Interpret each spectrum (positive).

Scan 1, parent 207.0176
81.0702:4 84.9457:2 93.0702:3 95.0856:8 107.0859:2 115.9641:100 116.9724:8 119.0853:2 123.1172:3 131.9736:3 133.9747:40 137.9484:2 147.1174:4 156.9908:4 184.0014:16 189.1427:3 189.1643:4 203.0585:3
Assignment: Likely inorganic or metal-containing ion. Estimated probability 0.80. Elutes at 6.5 min.

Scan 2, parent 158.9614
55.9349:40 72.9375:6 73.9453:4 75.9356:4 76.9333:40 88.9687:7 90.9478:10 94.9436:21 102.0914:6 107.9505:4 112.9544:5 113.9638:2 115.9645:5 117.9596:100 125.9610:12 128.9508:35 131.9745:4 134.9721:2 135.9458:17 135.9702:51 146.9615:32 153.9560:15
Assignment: Likely inorganic or metal-containing ion. Estimated probability 0.80. Elutes at 6.5 min.

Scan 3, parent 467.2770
57.0341:3 57.0704:28[C4H9+] 62.0605:5 67.0546:4 69.0705:4 71.0859:25[C5H11+] 81.0699:5[C6H9+] 83.0857:11[C6H11+] 85.1013:19[C6H13+] 95.0856:18[C7H11+] 98.9843:15[H4O4P+] 109.1014:13[C8H13+] 123.1168:4 155.0104:57[C3H8O5P+] 192.7729:2 211.0377:3 313.2735:100[C19H37O3+] 314.2786:5 327.2898:4 449.2673:11[C22H42O7P+]
Assignment: Best ion formula, uncertain: C22H44O8P+. Class: Glycerophospholipids. Estimated probability 0.68. Elutes at 6.5 min.

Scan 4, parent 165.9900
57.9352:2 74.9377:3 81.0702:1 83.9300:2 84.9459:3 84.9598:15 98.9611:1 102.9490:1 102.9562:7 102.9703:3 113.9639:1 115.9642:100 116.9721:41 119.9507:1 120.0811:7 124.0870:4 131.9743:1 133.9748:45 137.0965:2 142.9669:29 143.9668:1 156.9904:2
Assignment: Likely inorganic or metal-containing ion. Estimated probability 0.80. Elutes at 6.5 min.

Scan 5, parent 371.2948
81.0701:37[C6H9+] 93.0701:13[C7H9+] 95.0855:37[C7H11+] 105.0703:14[C8H9+] 107.0859:21[C8H11+] 109.1016:32[C8H13+] 115.0753:34[C6H11O2+] 119.0856:14[C9H11+] 121.1013:29[C9H13+] 133.1012:21[C10H13+] 135.1168:33[C10H15+] 147.1171:30[C11H15+] 149.1329:30[C11H17+] 161.1326:43[C12H17+] 163.1483:14[C12H19+] 175.1483:20[C13H19+] 189.1642:19[C14H21+] 201.1646:21[C15H21+] 215.1796:25[C16H23+] 275.2000:12[C18H27O2+] 289.2167:13[C19H29O2+] 371.2958:100[C25H39O2+ precursor]
Assignment: Likely Methyl Deoxycholate, COC(=O)CCC(C)C1CCC2C3CCC4CC(O)CCC4(C)C3CC(O)C12C or a close isomer (C25H42O4, [M+H-2H2O]+). Class: Steroids and steroid derivatives. Estimated probability 0.84. Elutes at 6.5 min.
Candidates, with the chance of each: Methyl Deoxycholate, COC(=O)CCC(C)C1CCC2C3CCC4CC(O)CCC4(C)C3CC(O)C12C as [M+H-2H2O]+: 0.48; COC(=O)CCC(C)C1CCC2C3C(O)CC4CC(O)CCC4(C)C3CCC12C as [M+H-2H2O]+: 0.06; COC(=O)CCC(C)C1CCC2C3CCC4C=CCCC4(C)C3CC(O)C12C as [M+H-H2O]+: 0.05; COC(=O)CCC(C)C1CCC2C3CCC4CC(O)CCC4(C)C3C(O)CC12C as [M+H-2H2O]+: 0.05; CC(CCC(=O)O)C1(C)CCC2C3C(O)CC4CC(O)CCC4(C)C3CCC21C as [M+H-2H2O]+: 0.03; not listed: 0.33

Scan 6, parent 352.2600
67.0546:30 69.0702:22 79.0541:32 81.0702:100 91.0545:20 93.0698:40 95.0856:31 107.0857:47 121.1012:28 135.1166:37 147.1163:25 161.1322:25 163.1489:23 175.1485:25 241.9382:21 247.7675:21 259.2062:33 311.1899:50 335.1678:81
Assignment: By mass alone: 163.1489 C12H19+, 161.1322 C12H17+, 147.1163 C11H15+, 135.1166 C10H15+, 121.1012 C9H13+, 107.0857 C8H11+, 95.0856 C7H11+, 93.0698 C7H9+, 91.0545 C7H7+, 81.0702 C6H9+, 79.0541 C6H7+, 69.0702 C5H9+, 67.0546 C5H7+. Often a marker: 91.0545 (benzyl or tropylium); isomers are possible. Elutes at 6.6 min.

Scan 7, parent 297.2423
67.0545:11[C5H7+] 69.0702:8[C5H9+] 71.0858:85[C5H11+] 81.0700:39[C6H9+] 83.0859:10[C6H11+] 93.0702:8[C7H9+] 95.0856:36[C7H11+] 99.0804:100[C6H11O+] 107.0858:6[C8H11+] 109.1012:7[C8H13+] 119.0859:7[C9H11+] 121.1012:11[C9H13+] 131.0857:9[C10H11+] 135.1171:8[C10H15+] 147.1168:53[C11H15+] 153.1279:20[C10H17O+] 165.1276:12[C11H17O+] 181.1590:7[C12H21O+] 243.2100:20[C18H27+] 261.2209:19[C18H29O+] 279.2319:57[C18H31O2+] 297.2410:7[C18H33O3+ precursor]
Assignment: A weak lead: FA 18:2;O, C18H32O3, [M+H]+. Estimated probability 0.68. Elutes at 6.6 min.

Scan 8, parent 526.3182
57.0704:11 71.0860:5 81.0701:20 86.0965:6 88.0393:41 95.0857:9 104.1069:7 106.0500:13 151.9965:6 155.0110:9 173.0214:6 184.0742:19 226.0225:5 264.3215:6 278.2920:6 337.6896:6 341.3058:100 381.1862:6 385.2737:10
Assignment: By mass alone: 106.0500 C3H8NO3+, 104.1069 C5H14NO+, 95.0857 C7H11+, 88.0393 C3H6NO2+, 86.0965 C5H12N+, 81.0701 C6H9+, 71.0860 C5H11+, 57.0704 C4H9+. Elutes at 6.6 min.

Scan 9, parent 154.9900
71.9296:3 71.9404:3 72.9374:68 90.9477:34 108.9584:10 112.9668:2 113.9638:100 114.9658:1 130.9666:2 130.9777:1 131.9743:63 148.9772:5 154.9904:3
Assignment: Likely inorganic or metal-containing ion. Estimated probability 0.80. Elutes at 6.7 min.

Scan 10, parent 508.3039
57.0704:3 71.0859:4 81.0702:3 88.0394:100[C3H6NO2+] 95.0857:5[C7H11+] 97.1010:2 98.9842:5[H4O4P+] 104.1070:10[C5H14NO+] 155.0105:33[C3H8O5P+] 176.9926:4 184.0739:3 195.0021:5 329.9480:3 344.3191:2 366.0916:2 367.3228:4 421.2723:4 503.4597:2
Assignment: Best ion formula, uncertain: C24H47NO8P+. Estimated probability 0.81. Elutes at 6.8 min.

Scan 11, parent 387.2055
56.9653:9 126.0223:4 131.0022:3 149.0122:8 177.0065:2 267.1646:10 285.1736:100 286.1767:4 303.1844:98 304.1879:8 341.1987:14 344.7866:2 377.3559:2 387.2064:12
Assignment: Ranked ion formulas (unconfirmed): C16H37O6P2+ (72% of fragment height). Elutes at 6.8 min.

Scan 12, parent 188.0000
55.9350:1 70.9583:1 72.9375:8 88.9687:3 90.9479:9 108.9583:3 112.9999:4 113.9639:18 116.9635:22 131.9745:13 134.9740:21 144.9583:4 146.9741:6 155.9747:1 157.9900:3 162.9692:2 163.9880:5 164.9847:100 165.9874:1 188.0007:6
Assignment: Likely inorganic or metal-containing ion. Estimated probability 0.80. Elutes at 6.8 min.

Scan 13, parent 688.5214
86.0963:2 87.0443:10[C4H7O2+] 87.9500:2 89.0599:100[C4H9O2+] 104.1072:3 120.0805:2 133.0860:58[C6H13O3+] 177.1127:19[C8H17O4+] 221.1394:3 237.1291:2 333.1531:3
Assignment: Ion C34H74NO12+, likely [M+NH4]+ of C34H70O12; structure open. Class: Organooxygen compounds. Estimated probability 0.87. Elutes at 6.8 min.
Candidates for C34H70O12 [M+NH4]+, with the chance of each: CCCCCCCCCCCCOCCOCCOCCOCCOCCOCCOCCOCCOCCOCCOCCO: 0.36; CCCCCCCCCCC(C)OCCOCCOCCOCCOCCOCCOCCOCCOCCOCCOCCO (in silico): 0.04; not listed: 0.60

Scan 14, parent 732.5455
86.0968:3 87.0442:7[C4H7O2+] 89.0599:100[C4H9O2+] 117.0526:3 133.0861:75[C6H13O3+] 177.1126:18[C8H17O4+] 221.1396:3 547.3375:4
Assignment: [M+NH4]+ of C36H74O13; a weak lead is CCCCCCCCCCCCOCCOCCOCCOCCOCCOCCOCCOCCOCCOCCOCCOCCO or something close to it. Estimated probability 0.59. Elutes at 6.8 min.
Candidates for C36H74O13 [M+NH4]+, with the chance of each: CCCCCCCCCCCCOCCOCCOCCOCCOCCOCCOCCOCCOCCOCCOCCOCCO: 0.59; CCCCCCCCCCCCC(O)COCCOCCOCCOCCOCCOCCOCCOCCOCCOCCOCCO: 0.03; not listed: 0.38

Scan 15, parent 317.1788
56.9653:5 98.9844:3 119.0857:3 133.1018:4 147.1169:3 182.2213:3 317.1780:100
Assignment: Best ion formula, uncertain: C17H25N4S+. A better scan would help confirm this. Elutes at 6.8 min.

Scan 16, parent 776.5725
50.0060:5 59.9889:6 70.0656:7 84.0809:10 86.0967:8 87.0441:7[C4H7O2+] 89.0599:100[C4H9O2+] 133.0861:56[C6H13O3+] 177.1124:12[C8H17O4+] 390.1660:7 485.8189:8
Assignment: Best ion formula, uncertain: C38H82NO14+. Estimated probability 0.59. Elutes at 6.9 min.
Candidates for C38H78O14 [M+NH4]+, with the chance of each: CCCCCCCCCCCCOCCOCCOCCOCCOCCOCCOCCOCCOCCOCCOCCOCCOCCO: 0.46; not listed: 0.54

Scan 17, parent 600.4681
73.0653:2 87.0443:4[C4H7O2+] 89.0599:100[C4H9O2+] 91.9257:2 133.0861:73[C6H13O3+] 134.0889:3 168.1502:2 177.1125:21[C8H17O4+] 216.0297:2 255.9210:2 415.2546:11[C18H39O10+] 450.8968:2
Assignment: Likely Polidocanol, CCCCCCCCCCCCOCCOCCOCCOCCOCCOCCOCCOCCOCCO or a close isomer (C30H62O10, [M+NH4]+). Class: Organooxygen compounds. Estimated probability 0.85. Elutes at 6.9 min.
Candidates for C30H62O10 [M+NH4]+, with the chance of each: Polidocanol, CCCCCCCCCCCCOCCOCCOCCOCCOCCOCCOCCOCCOCCO: 0.85; not listed: 0.15

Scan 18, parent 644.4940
54.0843:2 55.9759:2 59.0495:3 71.0858:2 87.0442:9[C4H7O2+] 89.0598:100[C4H9O2+] 131.0700:3 133.0860:67[C6H13O3+] 177.1126:14[C8H17O4+] 418.5015:2 431.3413:3 459.2823:4
Assignment: Ion C32H70NO11+, likely [M+NH4]+ of C32H66O11; structure open. Estimated probability 0.89. Elutes at 6.9 min.
Candidates for C32H66O11 [M+NH4]+, with the chance of each: CCCCCCCCCCCCOCCOCCOCCOCCOCCOCCOCCOCCOCCOCCO: 0.37; CC(C)CC(C)CC(CC(C)C)OCCOCCOCCOCCOCCOCCOCCOCCOCCOCCO: 0.06; CCCCCCCCCCC(C)OCCOCCOCCOCCOCCOCCOCCOCCOCCOCCO (in silico): 0.04; not listed: 0.53

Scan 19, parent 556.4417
87.0442:3 89.0598:100[C4H9O2+] 107.0772:2 133.0861:56[C6H13O3+] 134.0902:2 175.0754:2 177.1125:16[C8H17O4+] 217.0865:4 247.0964:2 371.2291:14[C16H35O9+] 490.9263:2 515.2473:2
Assignment: Likely Octaethylene glycol monododecyl ether, CCCCCCCCCCCCOCCOCCOCCOCCOCCOCCOCCOCCO or a close isomer (C28H58O9, [M+NH4]+). Estimated probability 0.74. Elutes at 6.9 min.
Candidates for C28H58O9 [M+NH4]+, with the chance of each: Octaethylene glycol monododecyl ether, CCCCCCCCCCCCOCCOCCOCCOCCOCCOCCOCCOCCO: 0.74; not listed: 0.26

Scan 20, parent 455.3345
61.0872:3 62.0604:3 71.9802:3 110.1485:3 115.0368:33[C3H8NaO3+] 313.2736:13[C19H37O3+] 317.1787:4 455.3347:100[C24H48NaO6+ precursor]
Assignment: Ion C24H48NaO6+, likely [M+Na]+ of C24H48O6; structure open. Estimated probability 0.90. Elutes at 6.9 min.

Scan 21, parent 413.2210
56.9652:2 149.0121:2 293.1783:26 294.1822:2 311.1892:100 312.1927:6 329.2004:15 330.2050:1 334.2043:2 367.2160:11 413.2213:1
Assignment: Losses from the precursor: CH2O2 to 367.2160. Ranked ion formulas (unconfirmed): C19H33N4O4S+ (91% of fragment height). Elutes at 7.0 min.

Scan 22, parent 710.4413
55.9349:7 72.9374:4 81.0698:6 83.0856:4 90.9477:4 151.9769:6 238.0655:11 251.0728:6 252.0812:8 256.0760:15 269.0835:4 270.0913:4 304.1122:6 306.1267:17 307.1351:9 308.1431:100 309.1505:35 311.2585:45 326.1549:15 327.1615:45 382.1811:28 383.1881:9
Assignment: By mass alone: 81.0698 C6H9+. Ranked ion formulas (unconfirmed): C45H60NO6+ (83% of fragment height). Elutes at 7.0 min.

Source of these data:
Sample origin: Mus musculus
MS platform: Q Exactive
Study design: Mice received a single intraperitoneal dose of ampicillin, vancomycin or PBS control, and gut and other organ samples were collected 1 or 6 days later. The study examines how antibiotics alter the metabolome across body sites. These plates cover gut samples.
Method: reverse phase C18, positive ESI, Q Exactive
Material: jejunum
Extract: methanol-water (1:1)
Title: ABX 3D Mouse Plates 1-16
MassIVE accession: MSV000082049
